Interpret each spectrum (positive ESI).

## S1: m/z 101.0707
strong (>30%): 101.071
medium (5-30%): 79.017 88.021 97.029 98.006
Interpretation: Composition C4H9N2O+; not identified further. A better scan would help confirm this. RT = 8.0 min

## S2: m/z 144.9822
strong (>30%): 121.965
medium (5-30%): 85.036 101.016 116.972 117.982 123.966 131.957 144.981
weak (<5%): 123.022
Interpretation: Likely inorganic or metal-containing ion. RT = 8.1 min

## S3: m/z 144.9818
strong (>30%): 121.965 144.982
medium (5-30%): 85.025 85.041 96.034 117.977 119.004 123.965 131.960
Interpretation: Likely inorganic or metal-containing ion. RT = 8.2 min

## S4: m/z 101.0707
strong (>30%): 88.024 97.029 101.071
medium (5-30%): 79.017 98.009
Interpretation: Best ion formula, uncertain: C4H9N2O+. A better scan would help confirm this. Much of the strong signal is not assigned to this ion. RT = 8.3 min

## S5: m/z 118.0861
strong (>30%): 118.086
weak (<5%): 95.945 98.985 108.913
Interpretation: Best ion formula, uncertain: C5H12NO2+. RT = 8.8 min

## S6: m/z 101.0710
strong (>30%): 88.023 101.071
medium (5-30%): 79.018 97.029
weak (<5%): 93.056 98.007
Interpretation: Likely formula C4H8N2O ([M+H]+, ion C4H9N2O+). RT = 8.3 min

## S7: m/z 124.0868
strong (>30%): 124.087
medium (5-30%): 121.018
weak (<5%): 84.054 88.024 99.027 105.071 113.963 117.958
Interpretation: Best ion formula, uncertain: C6H10N3+. A better scan would help confirm this. RT = 8.2 min

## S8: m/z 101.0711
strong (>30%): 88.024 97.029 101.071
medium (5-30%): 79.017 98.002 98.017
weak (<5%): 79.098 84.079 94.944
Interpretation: Likely formula C4H8N2O ([M+H]+, ion C4H9N2O+). RT = 8.2 min

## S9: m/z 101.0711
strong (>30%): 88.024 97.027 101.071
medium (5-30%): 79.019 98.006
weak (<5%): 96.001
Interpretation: Likely formula C4H8N2O ([M+H]+, ion C4H9N2O+). Much of the strong signal is not assigned to this ion. RT = 8.3 min

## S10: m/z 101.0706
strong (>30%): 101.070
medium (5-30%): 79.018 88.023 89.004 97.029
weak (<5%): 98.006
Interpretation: Likely formula C4H8N2O ([M+H]+, ion C4H9N2O+). RT = 8.1 min

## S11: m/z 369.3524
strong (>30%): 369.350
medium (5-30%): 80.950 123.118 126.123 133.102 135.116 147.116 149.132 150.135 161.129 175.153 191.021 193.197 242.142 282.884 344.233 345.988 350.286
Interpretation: Best ion formula, uncertain: C27H45+. This spectrum alone may not be enough to confirm it. RT = 8.8 min

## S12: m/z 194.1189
strong (>30%): 194.117 [precursor]
medium (5-30%): 135.044 [C8H7O2+ loss of C3H9N] 175.094
weak (<5%): 154.085 [C8H12NO2+ loss of C3H4] 171.018
Interpretation: Best ion formula, uncertain: C11H16NO2+. A better scan would help confirm this. RT = 8.2 min

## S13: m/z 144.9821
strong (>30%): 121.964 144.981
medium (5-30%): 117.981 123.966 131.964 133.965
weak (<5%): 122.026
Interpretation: Likely inorganic or metal-containing ion. RT = 8.7 min

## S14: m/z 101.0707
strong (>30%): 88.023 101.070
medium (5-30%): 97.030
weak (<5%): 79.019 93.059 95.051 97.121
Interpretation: Likely formula C4H8N2O ([M+H]+, ion C4H9N2O+). RT = 8.1 min

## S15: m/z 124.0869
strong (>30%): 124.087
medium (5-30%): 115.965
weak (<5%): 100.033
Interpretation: Best ion formula, uncertain: C6H10N3+. A better scan would help confirm this. RT = 8.2 min

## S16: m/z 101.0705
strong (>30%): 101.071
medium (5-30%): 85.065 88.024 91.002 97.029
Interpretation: Composition C4H9N2O+; not identified further. A better scan would help confirm this. RT = 8.0 min

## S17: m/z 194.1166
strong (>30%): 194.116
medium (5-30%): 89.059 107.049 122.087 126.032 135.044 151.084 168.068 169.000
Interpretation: Best ion formula, uncertain: C11H16NO2+. RT = 8.1 min

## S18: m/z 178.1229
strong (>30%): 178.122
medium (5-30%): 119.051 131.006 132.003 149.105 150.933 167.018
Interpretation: Best ion formula, uncertain: C11H16NO+. A better scan would help confirm this. RT = 8.6 min

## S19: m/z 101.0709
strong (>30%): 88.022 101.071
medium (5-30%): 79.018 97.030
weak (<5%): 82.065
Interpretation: Likely formula C4H8N2O ([M+H]+, ion C4H9N2O+). RT = 8.1 min

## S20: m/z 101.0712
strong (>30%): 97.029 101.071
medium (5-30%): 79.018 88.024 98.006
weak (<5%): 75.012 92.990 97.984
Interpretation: Best ion formula, uncertain: C4H9N2O+. A better scan would help confirm this. Much of the strong signal is not assigned to this ion. RT = 8.2 min

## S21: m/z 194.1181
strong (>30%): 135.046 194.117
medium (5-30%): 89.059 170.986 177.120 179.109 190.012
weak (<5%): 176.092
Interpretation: Composition C11H16NO2+; not identified further. A better scan would help confirm this. RT = 8.2 min

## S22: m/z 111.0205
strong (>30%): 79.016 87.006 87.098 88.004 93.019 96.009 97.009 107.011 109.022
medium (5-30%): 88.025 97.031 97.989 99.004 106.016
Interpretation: Fragments with one fitting formula: 96.009 C4H2NO2+. RT = 8.0 min

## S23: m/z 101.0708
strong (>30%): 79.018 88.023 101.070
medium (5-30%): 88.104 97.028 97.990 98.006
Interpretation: Composition C4H9N2O+; not identified further. A better scan would help confirm this. Much of the strong signal is not assigned to this ion. RT = 8.0 min

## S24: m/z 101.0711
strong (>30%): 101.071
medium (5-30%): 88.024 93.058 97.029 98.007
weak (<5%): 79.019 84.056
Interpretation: Likely formula C4H8N2O ([M+H]+, ion C4H9N2O+). RT = 8.3 min

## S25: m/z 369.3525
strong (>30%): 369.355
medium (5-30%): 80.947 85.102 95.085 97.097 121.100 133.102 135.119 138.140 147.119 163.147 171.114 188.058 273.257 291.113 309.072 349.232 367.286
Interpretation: Fragments with one fitting formula: 133.102 C10H13+, 85.102 C6H13+. RT = 8.8 min

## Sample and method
Mass spectrometer: maXis
Study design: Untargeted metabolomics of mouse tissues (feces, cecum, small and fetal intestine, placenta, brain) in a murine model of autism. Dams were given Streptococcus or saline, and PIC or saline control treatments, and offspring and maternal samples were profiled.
Run type: blank
Study: CalTech murine model autism study
